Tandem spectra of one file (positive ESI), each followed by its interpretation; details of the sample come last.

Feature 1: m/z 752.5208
184.0738 999 [C5H15NO4P+]
385.2350 716
386.2366 502
387.2339 231 [C27H31O2+]
555.3916 147
750.5594 139
750.0173 119
570.5199 112
749.5245 112
551.4989 104
551.5490 104
683.4158 104
208.9975 102
591.4360 102
Identity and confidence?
Tentative composition C42H75NO8P+. Estimated probability 0.70. RT = 562 s

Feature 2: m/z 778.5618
184.0721 999 [C5H15NO4P+]
577.5203 218 [C37H69O4+]
146.9808 215
185.0741 191
142.0956 166
124.9993 153 [C2H6O4P+]
600.5180 151 [C35H70NO6+]
288.9547 140
599.4962 133
516.2858 129
147.9846 127
226.9470 127
349.2826 127
387.3083 127
Best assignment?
Tentatively the lipid PS 35:0 (C41H80NO10P, [M+H]+). Estimated probability 0.58. RT = 569 s

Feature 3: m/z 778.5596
184.0739 999
146.9839 114 [C4H4O4P+]
185.0764 104
502.3183 102 [C22H49NO9P+]
577.5141 91
385.2319 89
595.4581 88 [C35H63O7+]
574.5016 82 [C33H68NO6+]
573.4837 80
226.9456 76
400.3163 66
471.2585 66
769.1719 64
776.5887 62
What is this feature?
Tentative composition C41H81NO10P+. This spectrum alone may not be enough to confirm it. Estimated probability 0.51. RT = 580 s

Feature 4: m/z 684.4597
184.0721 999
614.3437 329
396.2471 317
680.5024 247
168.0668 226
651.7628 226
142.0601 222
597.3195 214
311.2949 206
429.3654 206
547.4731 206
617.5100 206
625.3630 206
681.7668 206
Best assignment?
Tentative composition C37H67NO8P+. RT = 684 s

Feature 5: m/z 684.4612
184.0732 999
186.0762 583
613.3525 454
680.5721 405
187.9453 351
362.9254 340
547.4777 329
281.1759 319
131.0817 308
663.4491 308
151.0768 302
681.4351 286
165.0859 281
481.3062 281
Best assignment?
Tentative composition C37H67NO8P+. RT = 688 s

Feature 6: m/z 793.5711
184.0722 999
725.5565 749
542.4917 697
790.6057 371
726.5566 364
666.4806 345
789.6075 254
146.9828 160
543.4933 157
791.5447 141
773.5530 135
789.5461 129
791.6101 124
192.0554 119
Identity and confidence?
Tentatively the lipid PS 35:1 (C41H78NO10P, [M+NH4]+). RT = 737 s

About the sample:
Organism listed for the study: Homo sapiens
Acquired on: maXis
Preparation in this study: Samples extracted with ethyl acetate or methanol; analysed by LC-MS/MS on a maXis qTOF instrument.
Clinical group: cystic fibrosis
Extract: methanol
Dataset: Lung cysticFibrosis tandemMS
Repository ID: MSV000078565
